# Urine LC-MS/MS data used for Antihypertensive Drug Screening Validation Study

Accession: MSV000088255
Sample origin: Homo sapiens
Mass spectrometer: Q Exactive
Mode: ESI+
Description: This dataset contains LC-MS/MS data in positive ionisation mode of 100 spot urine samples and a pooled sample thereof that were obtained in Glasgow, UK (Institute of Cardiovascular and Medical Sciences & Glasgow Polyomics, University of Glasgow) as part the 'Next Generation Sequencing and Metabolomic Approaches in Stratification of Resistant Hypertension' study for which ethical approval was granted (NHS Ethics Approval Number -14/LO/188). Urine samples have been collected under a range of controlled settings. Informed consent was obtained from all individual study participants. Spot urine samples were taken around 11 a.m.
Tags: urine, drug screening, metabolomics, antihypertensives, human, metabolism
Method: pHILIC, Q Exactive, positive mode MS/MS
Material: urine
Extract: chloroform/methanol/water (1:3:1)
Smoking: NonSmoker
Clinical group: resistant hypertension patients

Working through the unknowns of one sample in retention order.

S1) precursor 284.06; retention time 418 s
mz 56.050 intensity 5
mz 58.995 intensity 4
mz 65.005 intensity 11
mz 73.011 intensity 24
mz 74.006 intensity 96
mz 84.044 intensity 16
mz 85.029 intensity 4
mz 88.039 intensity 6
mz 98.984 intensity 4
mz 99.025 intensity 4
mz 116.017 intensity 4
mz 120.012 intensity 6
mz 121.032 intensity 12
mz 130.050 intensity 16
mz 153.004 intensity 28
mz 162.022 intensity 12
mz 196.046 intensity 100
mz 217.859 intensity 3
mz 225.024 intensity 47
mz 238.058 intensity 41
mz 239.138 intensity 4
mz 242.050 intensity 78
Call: Fragments with one fitting formula: 130.050 C5H8NO3+, 88.039 C3H6NO2+, 84.044 C4H6NO+. Possible markers: 84.044 (glutamate or glutamine fragment).

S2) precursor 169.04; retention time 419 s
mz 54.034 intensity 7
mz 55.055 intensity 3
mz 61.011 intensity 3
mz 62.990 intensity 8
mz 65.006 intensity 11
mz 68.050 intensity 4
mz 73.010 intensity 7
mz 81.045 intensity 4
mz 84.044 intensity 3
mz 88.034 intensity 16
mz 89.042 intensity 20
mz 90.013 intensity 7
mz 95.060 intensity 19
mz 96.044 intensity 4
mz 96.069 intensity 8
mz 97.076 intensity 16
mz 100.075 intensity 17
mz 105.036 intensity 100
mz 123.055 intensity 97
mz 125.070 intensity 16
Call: Fragments with one fitting formula: 95.060 C5H7N2+.

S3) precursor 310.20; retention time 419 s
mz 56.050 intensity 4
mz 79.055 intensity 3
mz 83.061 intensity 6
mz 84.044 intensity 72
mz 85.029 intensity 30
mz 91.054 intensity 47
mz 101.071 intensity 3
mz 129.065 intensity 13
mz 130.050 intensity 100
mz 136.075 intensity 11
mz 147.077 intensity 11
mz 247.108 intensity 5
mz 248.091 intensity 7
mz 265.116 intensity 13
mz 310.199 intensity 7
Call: Fragments with one fitting formula: 136.075 C8H10NO+, 130.050 C5H8NO3+, 91.054 C7H7+, 85.029 C4H5O2+, 84.044 C4H6NO+, 83.061 C4H7N2+. Possible markers: 91.054 (benzyl or tropylium), 84.044 (glutamate or glutamine fragment).

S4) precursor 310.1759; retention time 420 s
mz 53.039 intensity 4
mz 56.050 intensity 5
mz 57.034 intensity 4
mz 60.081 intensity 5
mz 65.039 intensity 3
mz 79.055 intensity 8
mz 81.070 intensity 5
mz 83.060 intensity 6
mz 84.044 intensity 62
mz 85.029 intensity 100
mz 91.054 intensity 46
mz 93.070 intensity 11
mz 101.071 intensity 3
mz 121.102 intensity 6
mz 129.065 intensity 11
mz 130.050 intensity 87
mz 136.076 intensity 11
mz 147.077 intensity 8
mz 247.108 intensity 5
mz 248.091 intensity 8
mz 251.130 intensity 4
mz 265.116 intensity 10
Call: Fragments with one fitting formula: 147.077 C5H11N2O3+, 136.076 C8H10NO+, 130.050 C5H8NO3+, 129.065 C5H9N2O2+, 93.070 C7H9+, 91.054 C7H7+, 85.029 C4H5O2+, 84.044 C4H6NO+, 83.060 C4H7N2+, 79.055 C6H7+, 60.081 C3H10N+. Possible markers: 91.054 (benzyl or tropylium), 85.029 (the acylcarnitine marker), 84.044 (glutamate or glutamine fragment).

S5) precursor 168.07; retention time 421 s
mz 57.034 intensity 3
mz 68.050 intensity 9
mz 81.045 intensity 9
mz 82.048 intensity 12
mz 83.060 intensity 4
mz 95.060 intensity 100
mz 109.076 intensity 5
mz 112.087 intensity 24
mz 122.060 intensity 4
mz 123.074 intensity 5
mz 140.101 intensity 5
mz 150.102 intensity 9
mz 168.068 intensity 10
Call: Fragments with one fitting formula: 109.076 C6H9N2+, 95.060 C5H7N2+.

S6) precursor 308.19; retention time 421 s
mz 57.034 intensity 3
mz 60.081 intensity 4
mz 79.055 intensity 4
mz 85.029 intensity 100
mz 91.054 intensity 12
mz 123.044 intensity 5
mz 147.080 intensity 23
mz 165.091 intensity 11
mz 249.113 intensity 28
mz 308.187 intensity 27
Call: Fragments with one fitting formula: 91.054 C7H7+, 85.029 C4H5O2+. Possible markers: 85.029 (the acylcarnitine marker).

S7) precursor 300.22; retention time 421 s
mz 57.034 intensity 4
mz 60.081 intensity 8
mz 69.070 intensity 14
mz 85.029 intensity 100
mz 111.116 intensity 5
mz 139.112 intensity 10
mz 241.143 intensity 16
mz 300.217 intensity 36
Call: Fragments with one fitting formula: 85.029 C4H5O2+, 69.070 C5H9+, 60.081 C3H10N+. Possible markers: 85.029 (the acylcarnitine marker).

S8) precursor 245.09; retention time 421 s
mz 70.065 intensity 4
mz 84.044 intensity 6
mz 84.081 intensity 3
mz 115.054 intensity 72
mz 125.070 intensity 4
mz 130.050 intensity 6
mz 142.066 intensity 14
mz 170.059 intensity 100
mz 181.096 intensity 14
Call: Fragments with one fitting formula: 130.050 C5H8NO3+, 115.054 C9H7+, 84.044 C4H6NO+.

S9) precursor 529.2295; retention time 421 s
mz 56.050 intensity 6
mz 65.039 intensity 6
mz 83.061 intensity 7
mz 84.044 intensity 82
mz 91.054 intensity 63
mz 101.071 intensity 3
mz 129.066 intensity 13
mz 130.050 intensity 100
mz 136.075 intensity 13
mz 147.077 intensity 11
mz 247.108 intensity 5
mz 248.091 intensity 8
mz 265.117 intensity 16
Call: Fragments with one fitting formula: 147.077 C5H11N2O3+, 136.075 C8H10NO+, 130.050 C5H8NO3+, 129.066 C5H9N2O2+, 91.054 C7H7+, 84.044 C4H6NO+, 83.061 C4H7N2+, 65.039 C5H5+, 56.050 C3H6N+. Possible markers: 91.054 (benzyl or tropylium), 84.044 (glutamate or glutamine fragment).

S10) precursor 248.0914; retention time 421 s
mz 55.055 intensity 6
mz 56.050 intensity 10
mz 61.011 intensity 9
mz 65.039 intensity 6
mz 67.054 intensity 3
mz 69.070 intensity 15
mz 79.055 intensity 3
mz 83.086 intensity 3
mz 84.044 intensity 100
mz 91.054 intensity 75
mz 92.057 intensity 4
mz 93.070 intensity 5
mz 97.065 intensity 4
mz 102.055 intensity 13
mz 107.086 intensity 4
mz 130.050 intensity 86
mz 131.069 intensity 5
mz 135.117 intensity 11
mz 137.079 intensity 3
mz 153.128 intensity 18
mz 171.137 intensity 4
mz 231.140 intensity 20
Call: Fragments with one fitting formula: 130.050 C5H8NO3+, 102.055 C4H8NO2+, 93.070 C7H9+, 91.054 C7H7+, 84.044 C4H6NO+, 69.070 C5H9+, 65.039 C5H5+, 56.050 C3H6N+, 55.055 C4H7+. Possible markers: 91.054 (benzyl or tropylium), 84.044 (glutamate or glutamine fragment).

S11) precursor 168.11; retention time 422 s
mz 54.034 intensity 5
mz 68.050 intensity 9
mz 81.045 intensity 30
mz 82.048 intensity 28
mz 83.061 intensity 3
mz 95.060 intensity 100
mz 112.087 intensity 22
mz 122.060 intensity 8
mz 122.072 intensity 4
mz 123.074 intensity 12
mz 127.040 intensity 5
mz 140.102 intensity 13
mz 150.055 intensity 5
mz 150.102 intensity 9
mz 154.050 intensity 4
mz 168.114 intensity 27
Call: Fragments with one fitting formula: 112.087 C5H10N3+.

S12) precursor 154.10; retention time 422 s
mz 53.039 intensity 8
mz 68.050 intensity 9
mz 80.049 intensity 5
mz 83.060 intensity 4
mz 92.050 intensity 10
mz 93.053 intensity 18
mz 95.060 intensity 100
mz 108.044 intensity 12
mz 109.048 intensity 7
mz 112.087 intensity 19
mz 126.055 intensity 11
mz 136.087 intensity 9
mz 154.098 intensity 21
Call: Not annotated.

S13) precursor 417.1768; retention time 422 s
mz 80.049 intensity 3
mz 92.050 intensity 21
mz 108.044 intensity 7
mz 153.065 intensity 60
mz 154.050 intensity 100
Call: Fragments with one fitting formula: 108.044 C6H6NO+, 92.050 C6H6N+.

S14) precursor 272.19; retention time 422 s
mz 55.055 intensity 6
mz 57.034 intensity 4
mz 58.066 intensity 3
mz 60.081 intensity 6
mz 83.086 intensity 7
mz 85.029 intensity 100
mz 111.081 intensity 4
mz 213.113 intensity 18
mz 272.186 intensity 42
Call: Fragments with one fitting formula: 83.086 C6H11+, 60.081 C3H10N+.

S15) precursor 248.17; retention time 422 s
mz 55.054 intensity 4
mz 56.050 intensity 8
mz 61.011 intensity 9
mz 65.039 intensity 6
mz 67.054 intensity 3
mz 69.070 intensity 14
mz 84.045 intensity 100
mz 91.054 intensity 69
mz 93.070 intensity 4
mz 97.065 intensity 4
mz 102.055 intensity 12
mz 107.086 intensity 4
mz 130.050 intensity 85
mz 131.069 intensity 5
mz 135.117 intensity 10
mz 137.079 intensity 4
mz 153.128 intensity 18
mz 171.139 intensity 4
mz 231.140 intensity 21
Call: Fragments with one fitting formula: 69.070 C5H9+, 56.050 C3H6N+.
